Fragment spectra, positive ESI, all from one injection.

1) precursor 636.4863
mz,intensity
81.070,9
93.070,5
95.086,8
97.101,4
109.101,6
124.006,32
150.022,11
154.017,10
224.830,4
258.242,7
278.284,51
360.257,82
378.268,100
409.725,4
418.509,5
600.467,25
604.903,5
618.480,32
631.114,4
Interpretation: C34H70NO7S+; most likely C34H69NO7S as [M+H]+. No structure assigned. Confidence 0.76. Elutes at 582 s.
Peak formulas, by exact mass: 81.070 C6H9+; 93.070 C7H9+; 95.086 C7H11+; 97.101 C7H13+; 109.101 C8H13+; 124.006 C2H6NO3S+; 150.022 C4H8NO3S+; 154.017 C3H8NO4S+; 258.242 C15H32NO2+; 278.284 C19H36N+; 360.257 C19H38NO3S+; 378.268 C19H40NO4S+; 600.467 C34H66NO5S+ loss of 2 H2O

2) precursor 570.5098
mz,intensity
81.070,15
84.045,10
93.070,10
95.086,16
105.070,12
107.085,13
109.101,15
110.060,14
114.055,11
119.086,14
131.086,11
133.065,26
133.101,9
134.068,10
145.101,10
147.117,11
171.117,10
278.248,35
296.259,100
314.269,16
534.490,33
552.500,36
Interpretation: A weak lead: Cer 34:1;O4, C34H67NO5, [M+H]+. Confidence 0.70. Elutes at 584 s.
Peak formulas, by exact mass: 81.070 C6H9+; 84.045 C4H6NO+; 93.070 C7H9+; 95.086 C7H11+; 105.070 C8H9+; 107.085 C8H11+; 109.101 C8H13+; 110.060 C6H8NO+; 114.055 C5H8NO2+; 119.086 C9H11+; 131.086 C10H11+; 133.065 C9H9O+; 133.101 C10H13+; 145.101 C11H13+; 147.117 C11H15+; 171.117 C13H15+; 278.248 C18H32NO+; 296.259 C18H34NO2+; 314.269 C18H36NO3+; 534.490 C34H64NO3+ loss of 2 H2O; 552.500 C34H66NO4+ loss of H2O

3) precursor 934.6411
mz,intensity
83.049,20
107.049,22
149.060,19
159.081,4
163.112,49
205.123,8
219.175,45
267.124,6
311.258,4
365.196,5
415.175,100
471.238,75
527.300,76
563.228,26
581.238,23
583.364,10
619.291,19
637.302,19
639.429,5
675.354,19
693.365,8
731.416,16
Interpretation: Likely CC(C)(C)c1cc(CCC(=O)OCC(CO)(COC(=O)CCc2cc(C(C)(C)C)c(O)c(C(C)(C)C)c2)COC(=O)CCc2cc(C(C)(C)C)c(O)c(C(C)(C)C)c2)cc(C(C)(C)C)c1O (C56H84O10, [M+NH4]+). Confidence 0.75. Elutes at 585 s.
Structure candidates for C56H84O10 [M+NH4]+, most likely first: CC(C)(C)c1cc(CCC(=O)OCC(CO)(COC(=O)CCc2cc(C(C)(C)C)c(O)c(C(C)(C)C)c2)COC(=O)CCc2cc(C(C)(C)C)c(O)c(C(C)(C)C)c2)cc(C(C)(C)C)c1O 0.75; other 0.25
Peak formulas, by exact mass: 83.049 C5H7O+; 107.049 C7H7O+ hydroxybenzyl; 149.060 C9H9O2+; 159.081 C11H11O+; 163.112 C11H15O+; 205.123 C13H17O2+; 219.175 C15H23O+ (*Cc1cc(C(C)(C)C)c(O)c(C(C)(C)C)c1); 267.124 C14H19O5+; 311.258 C19H35O3+; 365.196 C20H29O6+; 415.175 C23H27O7+; 471.238 C27H35O7+; 527.300 C31H43O7+; 581.238 C32H37O10+; 583.364 C35H51O7+; 637.302 C36H45O10+; 693.365 C40H53O10+

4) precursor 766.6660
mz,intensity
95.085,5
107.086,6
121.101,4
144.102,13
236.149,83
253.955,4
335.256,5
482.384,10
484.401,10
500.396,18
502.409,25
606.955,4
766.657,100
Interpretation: By mass alone: 144.102 C7H14NO2+, 107.086 C8H11+, 95.085 C7H11+. Elutes at 587 s.

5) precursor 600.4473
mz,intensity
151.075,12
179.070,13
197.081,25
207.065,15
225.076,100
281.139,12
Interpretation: C33H62NO8+; most likely C33H58O8 as [M+NH4]+. No structure assigned. Class: Carboxylic acids and derivatives. Confidence 0.82. Elutes at 589 s.
Peak formulas, by exact mass: 151.075 C9H11O2+; 179.070 C10H11O3+; 197.081 C10H13O4+; 207.065 C11H11O4+; 225.076 C11H13O5+; 281.139 C15H21O5+

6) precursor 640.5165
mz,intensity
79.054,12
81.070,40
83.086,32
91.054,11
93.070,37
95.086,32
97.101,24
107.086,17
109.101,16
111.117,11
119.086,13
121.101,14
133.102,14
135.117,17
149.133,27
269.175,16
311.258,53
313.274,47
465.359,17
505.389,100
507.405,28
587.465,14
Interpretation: Ion formula probably C37H70NO7+. Confidence 0.53. Elutes at 589 s.
Peak formulas, by exact mass: 79.054 C6H7+; 81.070 C6H9+; 83.086 C6H11+; 91.054 C7H7+; 93.070 C7H9+; 95.086 C7H11+; 97.101 C7H13+; 107.086 C8H11+; 109.101 C8H13+; 111.117 C8H15+; 119.086 C9H11+; 121.101 C9H13+; 133.102 C10H13+; 135.117 C10H15+; 149.133 C11H17+; 269.175 C15H25O4+; 311.258 C19H35O3+; 313.274 C19H37O3+; 465.359 C28H49O5+; 507.405 C31H55O5+; 587.465 C37H63O5+ loss of 2 H2O + NH3

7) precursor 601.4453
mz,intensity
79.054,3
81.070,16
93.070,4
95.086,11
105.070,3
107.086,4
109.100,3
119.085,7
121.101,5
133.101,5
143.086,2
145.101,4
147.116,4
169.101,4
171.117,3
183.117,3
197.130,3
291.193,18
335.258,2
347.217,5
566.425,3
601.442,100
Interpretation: Ion formula probably C35H62NaO6+. Elutes at 601 s.
Peak formulas, by exact mass: 79.054 C6H7+; 81.070 C6H9+; 93.070 C7H9+; 95.086 C7H11+; 105.070 C8H9+; 107.086 C8H11+; 109.100 C8H13+; 119.085 C9H11+; 121.101 C9H13+; 133.101 C10H13+; 143.086 C11H11+; 145.101 C11H13+; 147.116 C11H15+; 169.101 C13H13+; 171.117 C13H15+; 183.117 C14H15+; 291.193 C16H28NaO3+; 335.258 C21H35O3+; 601.442 C35H62NaO6+ (precursor)

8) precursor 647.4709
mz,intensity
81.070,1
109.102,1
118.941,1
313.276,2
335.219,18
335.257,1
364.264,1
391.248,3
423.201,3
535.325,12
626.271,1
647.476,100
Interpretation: By mass alone: 109.102 C8H13+, 81.070 C6H9+. Elutes at 604 s.

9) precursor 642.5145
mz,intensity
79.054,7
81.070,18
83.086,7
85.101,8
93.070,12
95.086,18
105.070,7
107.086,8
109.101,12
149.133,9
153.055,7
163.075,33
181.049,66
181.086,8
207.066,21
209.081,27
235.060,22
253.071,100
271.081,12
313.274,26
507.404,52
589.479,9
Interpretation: By mass alone: 153.055 C8H9O3+, 149.133 C11H17+, 109.101 C8H13+, 107.086 C8H11+, 105.070 C8H9+, 95.086 C7H11+, 93.070 C7H9+, 85.101 C6H13+, 83.086 C6H11+, 81.070 C6H9+, 79.054 C6H7+. Elutes at 606 s.

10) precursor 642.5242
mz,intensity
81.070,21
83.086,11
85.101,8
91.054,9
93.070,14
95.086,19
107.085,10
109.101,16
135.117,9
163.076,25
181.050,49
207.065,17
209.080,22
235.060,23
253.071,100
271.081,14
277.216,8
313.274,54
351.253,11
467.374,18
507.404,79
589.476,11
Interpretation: By mass alone: 135.117 C10H15+, 109.101 C8H13+, 107.085 C8H11+, 95.086 C7H11+, 93.070 C7H9+, 91.054 C7H7+, 85.101 C6H13+, 83.086 C6H11+, 81.070 C6H9+. Elutes at 607 s.

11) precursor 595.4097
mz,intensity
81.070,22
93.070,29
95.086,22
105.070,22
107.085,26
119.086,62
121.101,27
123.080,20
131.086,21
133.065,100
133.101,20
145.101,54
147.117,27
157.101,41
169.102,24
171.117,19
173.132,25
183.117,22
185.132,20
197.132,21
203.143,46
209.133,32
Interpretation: By mass alone: 173.132 C13H17+, 171.117 C13H15+, 169.102 C13H13+, 157.101 C12H13+, 147.117 C11H15+, 145.101 C11H13+, 133.101 C10H13+, 131.086 C10H11+, 123.080 C8H11O+, 121.101 C9H13+, 119.086 C9H11+, 107.085 C8H11+, 105.070 C8H9+, 95.086 C7H11+, 93.070 C7H9+, 81.070 C6H9+. Candidate ion formulas, none certain: C36H55N2O5+ 0.09. Elutes at 608 s.

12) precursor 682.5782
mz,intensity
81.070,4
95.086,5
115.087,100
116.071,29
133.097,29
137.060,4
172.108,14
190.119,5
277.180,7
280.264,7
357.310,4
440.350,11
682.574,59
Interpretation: By mass alone: 172.108 C7H14N3O2+, 133.097 C5H13N2O2+, 116.071 C5H10NO2+, 115.087 C5H11N2O+, 95.086 C7H11+. Elutes at 610 s.

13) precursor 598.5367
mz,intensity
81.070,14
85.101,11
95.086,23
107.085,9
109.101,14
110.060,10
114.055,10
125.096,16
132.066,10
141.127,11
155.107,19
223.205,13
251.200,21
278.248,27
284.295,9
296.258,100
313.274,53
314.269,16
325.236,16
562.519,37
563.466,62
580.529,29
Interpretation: By mass alone: 155.107 C9H15O2+, 141.127 C9H17O+, 132.066 C5H10NO3+, 125.096 C8H13O+, 114.055 C5H8NO2+, 110.060 C6H8NO+, 109.101 C8H13+, 107.085 C8H11+, 95.086 C7H11+, 85.101 C6H13+, 81.070 C6H9+. Elutes at 635 s.

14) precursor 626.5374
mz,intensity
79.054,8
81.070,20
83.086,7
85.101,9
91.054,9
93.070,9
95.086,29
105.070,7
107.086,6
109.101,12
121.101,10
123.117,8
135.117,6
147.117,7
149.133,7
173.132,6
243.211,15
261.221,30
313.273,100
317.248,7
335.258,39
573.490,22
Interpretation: Ion formula probably C37H72NO6+. Elutes at 638 s.
Peak formulas, by exact mass: 79.054 C6H7+; 81.070 C6H9+; 83.086 C6H11+; 85.101 C6H13+; 91.054 C7H7+; 93.070 C7H9+; 95.086 C7H11+; 105.070 C8H9+; 107.086 C8H11+; 109.101 C8H13+; 121.101 C9H13+; 123.117 C9H15+; 135.117 C10H15+; 147.117 C11H15+; 149.133 C11H17+; 173.132 C13H17+; 243.211 C18H27+; 261.221 C18H29O+; 313.273 C19H37O3+; 317.248 C21H33O2+; 335.258 C21H35O3+; 573.490 C37H65O4+ loss of 2 H2O + NH3

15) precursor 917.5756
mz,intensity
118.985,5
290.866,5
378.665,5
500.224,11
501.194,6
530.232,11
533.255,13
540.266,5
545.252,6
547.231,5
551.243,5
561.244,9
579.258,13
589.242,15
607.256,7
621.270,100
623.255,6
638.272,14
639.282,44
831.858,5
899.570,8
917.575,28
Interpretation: Ion formula probably C56H77N4O7+. Confidence 0.53. Elutes at 649 s.
Peak formulas, by exact mass: 500.224 C34H30NO3+; 530.232 C35H32NO4+; 551.243 C35H35O6+; 579.258 C34H35N4O5+; 607.256 C35H35N4O6+; 621.270 C36H37N4O6+; 638.272 C36H38N4O7+•; 639.282 C36H39N4O7+; 899.570 C56H75N4O6+ loss of H2O; 917.575 C56H77N4O7+ (precursor)

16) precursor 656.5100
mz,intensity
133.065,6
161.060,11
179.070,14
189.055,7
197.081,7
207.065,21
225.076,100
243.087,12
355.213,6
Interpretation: C37H70NO8+; most likely C37H66O8 as [M+NH4]+. No structure assigned. Class: Carboxylic acids and derivatives. Confidence 0.82. Elutes at 650 s.
Peak formulas, by exact mass: 133.065 C9H9O+; 161.060 C10H9O2+; 179.070 C10H11O3+; 189.055 C11H9O3+; 197.081 C10H13O4+; 207.065 C11H11O4+; 225.076 C11H13O5+; 243.087 C11H15O6+; 355.213 C19H31O6+

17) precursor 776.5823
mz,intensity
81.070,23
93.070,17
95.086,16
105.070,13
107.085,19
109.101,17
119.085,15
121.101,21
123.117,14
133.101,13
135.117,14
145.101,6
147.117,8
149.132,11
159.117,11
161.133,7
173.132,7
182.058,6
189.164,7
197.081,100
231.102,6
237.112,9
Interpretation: By mass alone: 173.132 C13H17+, 161.133 C12H17+, 159.117 C12H15+, 149.132 C11H17+, 147.117 C11H15+, 145.101 C11H13+, 135.117 C10H15+, 133.101 C10H13+, 123.117 C9H15+, 121.101 C9H13+, 119.085 C9H11+, 109.101 C8H13+, 107.085 C8H11+, 105.070 C8H9+, 95.086 C7H11+, 93.070 C7H9+, 81.070 C6H9+. Elutes at 659 s.

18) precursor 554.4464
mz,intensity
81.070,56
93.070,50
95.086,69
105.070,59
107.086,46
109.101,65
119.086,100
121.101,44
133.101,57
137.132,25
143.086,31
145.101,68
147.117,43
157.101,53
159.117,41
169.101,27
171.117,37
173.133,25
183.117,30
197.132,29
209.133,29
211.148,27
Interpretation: By mass alone: 173.133 C13H17+, 171.117 C13H15+, 169.101 C13H13+, 159.117 C12H15+, 157.101 C12H13+, 147.117 C11H15+, 145.101 C11H13+, 143.086 C11H11+, 137.132 C10H17+, 133.101 C10H13+, 121.101 C9H13+, 119.086 C9H11+, 109.101 C8H13+, 107.086 C8H11+, 105.070 C8H9+, 95.086 C7H11+, 93.070 C7H9+, 81.070 C6H9+. Elutes at 675 s.

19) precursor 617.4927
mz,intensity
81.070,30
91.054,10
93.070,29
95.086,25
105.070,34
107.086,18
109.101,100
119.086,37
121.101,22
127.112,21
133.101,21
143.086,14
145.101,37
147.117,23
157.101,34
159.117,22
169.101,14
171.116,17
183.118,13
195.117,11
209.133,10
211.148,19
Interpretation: Candidate ion formulas, none certain: C42H65O3+ 0.75. Under C42H65O3+: fragment formulas: 211.148 C16H19+, 209.133 C16H17+, 195.117 C15H15+, 183.118 C14H15+, 171.116 C13H15+, 169.101 C13H13+, 159.117 C12H15+, 157.101 C12H13+, 147.117 C11H15+, 145.101 C11H13+, 143.086 C11H11+, 133.101 C10H13+, 127.112 C8H15O+, 121.101 C9H13+, 119.086 C9H11+, 109.101 C8H13+, 107.086 C8H11+, 105.070 C8H9+, 95.086 C7H11+, 93.070 C7H9+, 91.054 C7H7+, 81.070 C6H9+. Elutes at 678 s.

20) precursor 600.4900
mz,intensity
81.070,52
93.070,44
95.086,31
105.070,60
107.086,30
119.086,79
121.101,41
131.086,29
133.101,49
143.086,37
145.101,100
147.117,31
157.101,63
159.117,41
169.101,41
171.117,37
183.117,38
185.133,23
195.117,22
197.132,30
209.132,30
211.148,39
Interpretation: By mass alone: 171.117 C13H15+, 169.101 C13H13+, 159.117 C12H15+, 157.101 C12H13+, 147.117 C11H15+, 145.101 C11H13+, 143.086 C11H11+, 133.101 C10H13+, 131.086 C10H11+, 121.101 C9H13+, 119.086 C9H11+, 107.086 C8H11+, 105.070 C8H9+, 95.086 C7H11+, 93.070 C7H9+, 81.070 C6H9+. Candidate ion formulas, none certain: C38H67NO2P+ 0.09. Elutes at 680 s.

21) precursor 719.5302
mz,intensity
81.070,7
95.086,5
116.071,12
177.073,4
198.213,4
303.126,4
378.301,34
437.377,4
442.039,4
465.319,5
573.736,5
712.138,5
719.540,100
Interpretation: By mass alone: 116.071 C5H10NO2+, 95.086 C7H11+, 81.070 C6H9+. Elutes at 699 s.

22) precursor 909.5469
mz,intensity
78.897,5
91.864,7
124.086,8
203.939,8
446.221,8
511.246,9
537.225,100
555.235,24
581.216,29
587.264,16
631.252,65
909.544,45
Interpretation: C55H74N4NaO6+; most likely C55H74N4O6 as [M+Na]+. No structure assigned. Confidence 0.73. Elutes at 708 s.
Peak formulas, by exact mass: 555.235 C33H32N4NaO3+; 581.216 C34H30N4NaO4+; 631.252 C35H36N4NaO6+; 909.544 C55H74N4NaO6+ (precursor)

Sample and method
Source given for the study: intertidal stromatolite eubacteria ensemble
Acquired on: Q Exactive
Preparation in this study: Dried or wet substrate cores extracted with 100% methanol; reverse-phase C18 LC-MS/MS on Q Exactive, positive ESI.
Run details: method: C18 reverse phase, positive ESI, Q Exactive; extract: methanol (100%); material: stromatolite substrate core; core depth: top; setting: Lower of pool; time: day 2
Data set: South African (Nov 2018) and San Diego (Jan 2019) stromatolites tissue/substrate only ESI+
